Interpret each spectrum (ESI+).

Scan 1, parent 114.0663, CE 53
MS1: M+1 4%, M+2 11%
{"m_z": [56.0499, 57.0338, 57.0702, 70.0653, 72.0445, 74.0601, 74.0965, 75.0440, 77.0531, 87.0746, 92.0027], "intensity": [263, 79, 74, 265, 25, 999, 327, 65, 21, 21, 23], "label": ["C3H6N+ (loss of CH2N2O)", "C3H5O+ (loss of CH3N3)", "", "", "", "C3H8NO+ (loss of CN2)", "", "", "", "", ""]}
ID: Ion C4H8N3O+, likely [M+H]+ of C4H7N3O; structure open. This scan alone may not settle the call. Eluted at 1159 s.

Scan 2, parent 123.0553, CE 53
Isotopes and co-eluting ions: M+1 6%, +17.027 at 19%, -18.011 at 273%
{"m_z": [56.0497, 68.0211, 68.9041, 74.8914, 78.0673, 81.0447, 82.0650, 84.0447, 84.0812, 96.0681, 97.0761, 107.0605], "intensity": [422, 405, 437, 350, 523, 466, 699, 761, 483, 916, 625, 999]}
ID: Ion C6H7N2O+, likely [M+H]+ of C6H6N2O; structure open. Much of the strong signal is not assigned to this ion. Eluted at 1159 s.

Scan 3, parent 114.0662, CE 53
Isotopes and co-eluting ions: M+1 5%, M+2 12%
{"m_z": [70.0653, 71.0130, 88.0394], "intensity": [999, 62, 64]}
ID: Ion C4H8N3O+, likely [M+H]+ of C4H7N3O; structure open. Eluted at 1169 s.

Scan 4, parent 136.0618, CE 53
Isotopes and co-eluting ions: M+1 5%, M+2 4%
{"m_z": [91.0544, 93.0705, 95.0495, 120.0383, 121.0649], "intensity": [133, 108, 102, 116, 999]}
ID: The ion is C5H6N5+. This scan alone may not settle the call. Much of the strong signal is not assigned to this ion. Eluted at 1176 s.

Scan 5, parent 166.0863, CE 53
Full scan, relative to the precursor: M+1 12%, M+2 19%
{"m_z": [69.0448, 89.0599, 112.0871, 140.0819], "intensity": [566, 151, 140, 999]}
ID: Ion formula probably C9H12NO2+. Eluted at 1176 s.

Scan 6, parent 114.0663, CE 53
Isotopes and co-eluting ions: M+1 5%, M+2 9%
{"m_z": [54.9912, 56.0499, 57.0340, 57.0703, 70.0652, 74.0602, 74.0965, 75.0442], "intensity": [40, 343, 83, 214, 289, 999, 733, 57], "label": ["", "C3H6N+ (loss of CH2N2O)", "C3H5O+ (loss of CH3N3)", "", "", "C3H8NO+ (loss of CN2)", "", ""]}
ID: The ion is C4H8N3O+. This scan alone may not settle the call. Eluted at 1182 s.

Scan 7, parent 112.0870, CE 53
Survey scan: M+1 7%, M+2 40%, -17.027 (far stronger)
{"m_z": [68.0496, 69.0449, 70.0653, 78.0339, 83.0605, 92.0036, 95.0242, 95.0605, 96.0446, 112.0870], "intensity": [154, 43, 95, 50, 87, 66, 124, 999, 274, 673], "label": ["C4H6N+ (loss of CH4N2)", "C3H5N2+ (loss of C2H5N)", "C4H8N+ (loss of CH2N2)", "", "C4H7N2+ (loss of CH3N)", "", "", "C5H7N2+ (loss of NH3)", "", "C5H10N3+ (precursor)"]}
ID: [M+H]+ of C5H9N3, probably Histamine, NCCc1c[nH]cn1. Eluted at 1185 s.
Ranked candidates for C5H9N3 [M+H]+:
  0.78 Histamine, NCCc1c[nH]cn1
  0.22 something else

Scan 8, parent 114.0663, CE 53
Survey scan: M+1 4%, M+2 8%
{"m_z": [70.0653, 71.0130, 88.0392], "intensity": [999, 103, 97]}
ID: Ion C4H8N3O+, likely [M+H]+ of C4H7N3O; structure open. Eluted at 1191 s.

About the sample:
Species: Mus musculus
Mass spectrometer: Thermo Q Exactive Orbitrap
Material: duodenum intestinal content
Treatment: vehicle (saline)
Time: 4 h after injection
Sample: chromatography: HILIC; Merck SeQuant ZIC-HILIC (150 x 2.1 mm, 5 µm); treatment group: Vehicle; sample source: Intestinal content
Dataset: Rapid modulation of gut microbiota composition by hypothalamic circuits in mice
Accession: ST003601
